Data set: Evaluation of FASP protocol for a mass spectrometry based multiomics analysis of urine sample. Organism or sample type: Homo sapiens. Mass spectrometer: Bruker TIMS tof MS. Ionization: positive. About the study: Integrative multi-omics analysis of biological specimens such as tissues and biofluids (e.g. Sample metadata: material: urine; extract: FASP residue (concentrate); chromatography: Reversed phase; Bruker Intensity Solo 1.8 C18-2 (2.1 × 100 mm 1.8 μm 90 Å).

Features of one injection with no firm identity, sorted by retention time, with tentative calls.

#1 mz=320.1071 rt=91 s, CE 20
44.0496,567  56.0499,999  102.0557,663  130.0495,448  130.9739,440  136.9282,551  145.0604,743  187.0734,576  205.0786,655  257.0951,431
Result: By mass alone: 145.0604 C5H9N2O3+, 130.0495 C5H8NO3+, 44.0496 C2H6N+.

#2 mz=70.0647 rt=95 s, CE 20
42.0176,427  43.0546,988 [C3H7+ (loss of HCN)]  44.0485,595 [C2H6N+ (loss of C2H2)]  55.0428,427  59.2418,101  70.0658,999 [precursor]
Result: Composition C4H8N+; not identified further. A better scan would help confirm this.

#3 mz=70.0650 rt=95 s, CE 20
42.0352,578  43.0547,405 [C3H7+ (loss of HCN)]  43.8588,49  44.0494,313 [C2H6N+ (loss of C2H2)]  70.0650,999 [precursor]
Result: Composition C4H8N+; not identified further. A better scan would help confirm this.

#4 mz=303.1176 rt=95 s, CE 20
43.0168,251 [C2H3O+]  43.0540,393 [C3H7+]  56.0490,262 [C3H6N+]  84.0808,300 [C5H10N+]  87.0172,300  95.0607,317 [C5H7N2+]  140.0204,284 [C5H4N2O3+•]  171.0757,999 [C7H11N2O3+ (loss of C5H8O4)]  172.0797,360  287.1568,240
Result: Ion formula probably C12H19N2O7+. Another ion of the same compound would help confirm this.

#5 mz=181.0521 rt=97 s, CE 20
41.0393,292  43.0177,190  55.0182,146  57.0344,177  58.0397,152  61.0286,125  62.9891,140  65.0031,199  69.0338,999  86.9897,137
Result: By mass alone: 61.0286 C2H5O2+, 43.0177 C2H3O+.

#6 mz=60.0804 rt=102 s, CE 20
43.1641,52  44.0492,999 [C2H6N+ (loss of CH4)]  44.4792,98  45.9768,230  49.5237,98
Result: Composition C3H10N+; not identified further. A better scan would help confirm this.
Structure candidates for C3H9N [M+H]+, most likely first: Trimethylamine, CN(C)C: 0.14 | Isopropylamine, CC(C)N: 0.13 | Ethylmethylamine, CCNC: 0.07 | Propylamine, CCCN: 0.04 | none of these: 0.62

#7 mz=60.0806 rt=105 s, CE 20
40.8660,54  43.0630,54  44.0140,203  44.0498,999 [C2H6N+ (loss of CH4)]  45.0577,425
Result: Composition C3H10N+; not identified further. A better scan would help confirm this.
Structure candidates for C3H9N [M+H]+, most likely first: Trimethylamine, CN(C)C: 0.14 | Isopropylamine, CC(C)N: 0.13 | Ethylmethylamine, CCNC: 0.07 | Propylamine, CCCN: 0.04 | none of these: 0.62

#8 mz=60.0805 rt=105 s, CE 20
42.0335,59  43.0289,135  44.0129,26  44.0268,47  44.0497,999 [C2H6N+ (loss of CH4)]  44.2301,10  44.7639,16  45.0570,308  58.0649,21  60.0811,205 [precursor]
Result: Composition C3H10N+; not identified further. A better scan would help confirm this.
Structure candidates for C3H9N [M+H]+, most likely first: Trimethylamine, CN(C)C: 0.14 | Isopropylamine, CC(C)N: 0.13 | Ethylmethylamine, CCNC: 0.07 | Propylamine, CCCN: 0.04 | none of these: 0.62

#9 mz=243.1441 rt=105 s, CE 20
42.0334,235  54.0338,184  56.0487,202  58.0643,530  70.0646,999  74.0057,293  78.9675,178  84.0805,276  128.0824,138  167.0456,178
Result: Ranked ion formulas (unconfirmed): C10H19N4O3+ (score 0.27, explains 65%). By mass alone: 84.0805 C5H10N+, 70.0646 C4H8N+, 58.0643 C3H8N+, 56.0487 C3H6N+, 54.0338 C3H4N+, 42.0334 C2H4N+.

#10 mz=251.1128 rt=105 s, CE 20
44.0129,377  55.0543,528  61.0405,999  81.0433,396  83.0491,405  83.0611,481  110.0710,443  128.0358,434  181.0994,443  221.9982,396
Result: Composition C11H15N4O3+; not identified further. Another ion of the same compound would help confirm this.

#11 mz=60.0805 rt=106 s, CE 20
40.3412,22  42.0335,98  43.0218,22  43.0288,162  43.0421,113  44.0498,999 [C2H6N+ (loss of CH4)]  45.0585,93  58.3644,25
Result: Composition C3H10N+; not identified further. A better scan would help confirm this.
Structure candidates for C3H9N [M+H]+, most likely first: Trimethylamine, CN(C)C: 0.14 | Isopropylamine, CC(C)N: 0.13 | Ethylmethylamine, CCNC: 0.07 | Propylamine, CCCN: 0.04 | none of these: 0.62

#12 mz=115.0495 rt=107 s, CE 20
44.0138,512 [CH2NO+ (loss of C3H5NO)]  44.0489,265 [C2H6N+ (loss of C2HNO2)]  55.0170,457 [C3H3O+ (loss of CH4N2O)]  55.0532,260  56.0488,213 [C3H6N+ (loss of CHNO2)]  57.0581,213  58.0658,260  60.0446,376 [C2H6NO+ (loss of C2HNO)]  68.0488,350  70.0645,999
Result: Ion formula probably C4H7N2O2+.

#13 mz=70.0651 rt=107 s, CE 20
41.0389,389 [C3H5+ (loss of CH3N)]  42.0340,361 [C2H4N+ (loss of C2H4)]  43.0545,191 [C3H7+ (loss of HCN)]  44.0491,209 [C2H6N+ (loss of C2H2)]  52.0831,14  53.0385,244 [C4H5+ (loss of NH3)]  54.0410,59  68.0494,160  70.0656,999 [precursor]
Result: Ion formula probably C4H8N+.

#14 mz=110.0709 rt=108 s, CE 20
41.0381,279 [C3H5+ (loss of C2H3N3)]  42.0337,418 [C2H4N+ (loss of C3H4N2)]  54.0327,207 [C3H4N+ (loss of C2H4N2)]  56.0487,999 [C3H6N+ (loss of C2H2N2)]  83.0597,207 [C4H7N2+ (loss of HCN)]  83.0682,243
Result: Likely formula C5H7N3 ([M+H]+, ion C5H8N3+).
Structure candidates for C5H7N3 [M+H]+, most likely first: 3,4-diaminopyridine, N=c1cc[nH]cc1N: 0.07 | 2-amino-4-methylpyrimidine, Cc1ccnc(N)n1: 0.04 | none of these: 0.89

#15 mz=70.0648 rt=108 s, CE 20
41.0376,913 [C3H5+ (loss of CH3N)]  41.0439,533  42.0336,447 [C2H4N+ (loss of C2H4)]  44.0507,390  44.9796,238  60.2587,86  60.5188,86  62.3717,86  70.0656,999 [precursor]
Result: Likely formula C4H7N ([M+H]+, ion C4H8N+). A better scan would help confirm this.
Structure candidates for C4H7N [M+H]+, most likely first: 1-Pyrroline, C1=NCCC1: 0.14 | 1-vinylaziridine, C=CN1CC1: 0.04 | 2-methylcyclopropan-1-imine, CC1CC1=N: 0.03 | none of these: 0.79

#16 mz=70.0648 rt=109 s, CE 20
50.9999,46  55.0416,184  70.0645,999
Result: Likely formula C4H7N ([M+H]+, ion C4H8N+). A better scan would help confirm this.

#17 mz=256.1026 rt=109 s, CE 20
45.0335,659 [C2H5O+]  114.0911,645 [C6H12NO+ (loss of C3H2N4O3)]  165.0649,999 [C8H9N2O2+ (loss of CH5N3O2)]  166.0717,384 [C6H8N5O+ (loss of C3H6O3)]  179.0799,470  192.0883,404  196.0826,290 [C7H10N5O2+ (loss of C2H4O2)]  208.0823,840 [C8H10N5O2+ (loss of CH4O2)]  238.0925,398 [C9H12N5O3+ (loss of H2O)]  256.1025,315 [precursor]
Result: [M+H]+ of C9H13N5O4; best candidate, uncertain: 7,8-Dihydroneopterin, N=c1nc(O)c2c([nH]1)NCC(C(O)C(O)CO)=N2.
Structure candidates for C9H13N5O4 [M+H]+, most likely first: 7,8-Dihydroneopterin, N=c1nc(O)c2c([nH]1)NCC(C(O)C(O)CO)=N2: 0.68 | Nc1nc2c(c(=O)[nH]1)NCC(C(O)C(O)CO)=N2: 0.18 | Nc1nc2c(c(=O)[nH]1)NCN2CC(=O)C(O)CO: 0.04 | none of these: 0.10

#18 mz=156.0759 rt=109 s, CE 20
43.0289,365  44.0139,338  54.0337,431 [C3H4N+ (loss of C3H6N2O2)]  55.0180,540 [C3H3O+ (loss of C3H7N3O)]  55.0286,443 [C2H3N2+ (loss of C4H7NO2)]  56.0499,999 [C3H6N+ (loss of C3H4N2O2)]  57.0332,470 [C3H5O+ (loss of C3H5N3O)]  68.0495,346 [C4H6N+ (loss of C2H4N2O2)]  69.0334,365 [C4H5O+ (loss of C2H5N3O)]  69.0530,447
Result: Ion formula probably C6H10N3O2+.

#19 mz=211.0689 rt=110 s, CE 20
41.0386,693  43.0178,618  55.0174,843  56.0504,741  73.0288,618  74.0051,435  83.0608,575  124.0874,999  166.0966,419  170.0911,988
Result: By mass alone: 55.0174 C3H3O+, 43.0178 C2H3O+, 41.0386 C3H5+.

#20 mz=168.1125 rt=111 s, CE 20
40.0177,348 [C2H2N+ (loss of C6H12N2O)]  41.0393,999 [C3H5+ (loss of C5H9N3O)]  42.0378,380  43.0177,264 [C2H3O+ (loss of C6H11N3)]  54.0342,316 [C3H4N+ (loss of C5H10N2O)]  96.0445,374 [C5H6NO+ (loss of C3H8N2)]  96.0673,329  109.0749,812 [C6H9N2+ (loss of C2H5NO)]  121.0852,445  123.0608,412
Result: Composition C8H14N3O+; not identified further. A better scan would help confirm this.
Structure candidates for C8H13N3O [M+H]+, most likely first: N-[3-(1H-imidazol-5-yl)propyl]acetamide, CC(=O)NCCCc1c[nH]cn1 (in silico): 0.09 | N-[2-(1-methylimidazol-4-yl)ethyl]acetamide, CC(=O)NCCc1cn(C)cn1: 0.04 | none of these: 0.87

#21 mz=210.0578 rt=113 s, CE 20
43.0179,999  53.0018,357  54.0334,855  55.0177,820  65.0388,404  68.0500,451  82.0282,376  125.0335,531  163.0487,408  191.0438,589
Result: Ion formula probably C9H9N2O4+. What was isolated is the M+1 isotope of that ion.

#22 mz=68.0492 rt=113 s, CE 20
41.0390,999 [C3H5+ (loss of HCN)]  42.0333,596 [C2H4N+ (loss of C2H2)]  51.0223,854 [C4H3+ (loss of NH3)]  53.0138,596  56.9466,145  61.0703,145  68.0501,677 [precursor]
Result: Likely formula C4H5N ([M+H]+, ion C4H6N+).
Structure candidates for C4H5N [M+H]+, most likely first: Pyrrole, c1cc[nH]c1: 0.14 | cyclobutadienamine, NC1=CC=C1: 0.03 | none of these: 0.83

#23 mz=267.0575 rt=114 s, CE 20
43.0177,115 [C2H3O+]  55.0174,164 [C3H3O+]  56.0498,339 [C3H6N+]  73.0294,190  76.0023,169 [CH2NO3+ (loss of C8H10NNaO3)]  83.0585,251 [C2H8N2Na+ (loss of C7H4O6)]  110.0705,999  156.0767,713  161.0684,113 [C7H10N2NaO+ (loss of C2H2O5)]  267.0570,324 [precursor]
Result: Likely formula C9H12N2O6 ([M+Na]+, ion C9H12N2NaO6+). Another ion of the same compound would help confirm this.

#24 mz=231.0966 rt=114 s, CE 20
42.0345,237 [C2H4N+ (loss of C7H11NO5)]  43.0173,999 [C2H3O+ (loss of C7H12N2O4)]  43.0541,261 [C3H7+ (loss of C6H8N2O5)]  46.0278,584 [CH4NO+ (loss of C8H11NO4)]  55.0171,237 [C3H3O+ (loss of C6H12N2O4)]  70.0648,920 [C4H8N+ (loss of C5H7NO5)]  88.0402,367  116.0685,778  171.0755,304 [C7H11N2O3+ (loss of C2H4O2)]  196.0614,577
Result: Likely formula C9H14N2O5 ([M+H]+, ion C9H15N2O5+). This spectrum alone may not be enough to confirm it.
Structure candidates for C9H14N2O5 [M+H]+, most likely first: Aspartyl-proline, NC(CC(=O)O)C(=O)N1CCCC1C(=O)O: 0.45 | none of these: 0.55

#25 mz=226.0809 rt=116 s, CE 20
42.0336,562 [C2H4N+ (loss of C7H8N2O4)]  54.0349,194  55.0171,175 [C3H3O+ (loss of C6H9N3O3)]  56.0133,167 [C2H2NO+ (loss of C7H10N2O3)]  57.0326,290 [C3H5O+ (loss of C6H7N3O3)]  61.0102,170  68.0502,314 [C4H6N+ (loss of C5H6N2O4)]  69.9907,167  112.0507,999 [C4H6N3O+ (loss of C5H6O3)]  142.0880,186
Result: Ion formula probably C9H12N3O4+.

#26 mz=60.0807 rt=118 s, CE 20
44.0486,999 [C2H6N+ (loss of CH4)]  50.1148,209
Result: Likely formula C3H9N ([M+H]+, ion C3H10N+). A better scan would help confirm this.
Structure candidates for C3H9N [M+H]+, most likely first: Isopropylamine, CC(C)N: 0.30 | Trimethylamine, CN(C)C: 0.20 | Ethylmethylamine, CCNC: 0.13 | Propylamine, CCCN: 0.08 | none of these: 0.29

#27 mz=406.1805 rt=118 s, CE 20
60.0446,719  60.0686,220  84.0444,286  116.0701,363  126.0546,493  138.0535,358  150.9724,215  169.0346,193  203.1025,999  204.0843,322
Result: Neutral losses: C8H13NO5 to 203.1025. By mass alone: 126.0546 C6H8NO2+, 116.0701 C5H10NO2+, 84.0444 C4H6NO+, 60.0446 C2H6NO+.

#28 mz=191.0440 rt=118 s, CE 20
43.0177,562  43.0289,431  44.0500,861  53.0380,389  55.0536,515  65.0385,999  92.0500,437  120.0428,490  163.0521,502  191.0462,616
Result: By mass alone: 65.0385 C5H5+, 55.0536 C4H7+, 53.0380 C4H5+, 43.0177 C2H3O+.

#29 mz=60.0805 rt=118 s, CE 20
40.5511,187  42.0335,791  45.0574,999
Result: Composition C3H10N+; not identified further. Possibly formed in the source.

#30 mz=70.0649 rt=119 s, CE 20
41.0387,339 [C3H5+ (loss of CH3N)]  43.0360,182  43.0533,358 [C3H7+ (loss of HCN)]  44.0489,647 [C2H6N+ (loss of C2H2)]  70.0653,999 [precursor]
Result: Composition C4H8N+; not identified further.

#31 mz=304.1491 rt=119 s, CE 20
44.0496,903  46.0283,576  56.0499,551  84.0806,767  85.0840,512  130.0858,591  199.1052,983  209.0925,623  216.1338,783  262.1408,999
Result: Ion formula probably C12H22N3O6+.

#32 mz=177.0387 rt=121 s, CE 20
53.0389,999 [C4H5+ (loss of C2H4O6)]  55.0159,310  56.0497,241  128.5308,44
Result: Ion formula probably C6H9O6+.

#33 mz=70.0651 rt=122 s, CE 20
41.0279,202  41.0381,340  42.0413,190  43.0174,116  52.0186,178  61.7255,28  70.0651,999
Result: Composition C4H8N+; not identified further. Possibly formed in the source.

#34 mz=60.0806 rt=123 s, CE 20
42.2663,65  43.0319,340  44.0490,999 [C2H6N+ (loss of CH4)]
Result: Likely formula C3H9N ([M+H]+, ion C3H10N+). A better scan would help confirm this.
Structure candidates for C3H9N [M+H]+, most likely first: Isopropylamine, CC(C)N: 0.30 | Trimethylamine, CN(C)C: 0.20 | Ethylmethylamine, CCNC: 0.13 | Propylamine, CCCN: 0.08 | none of these: 0.29
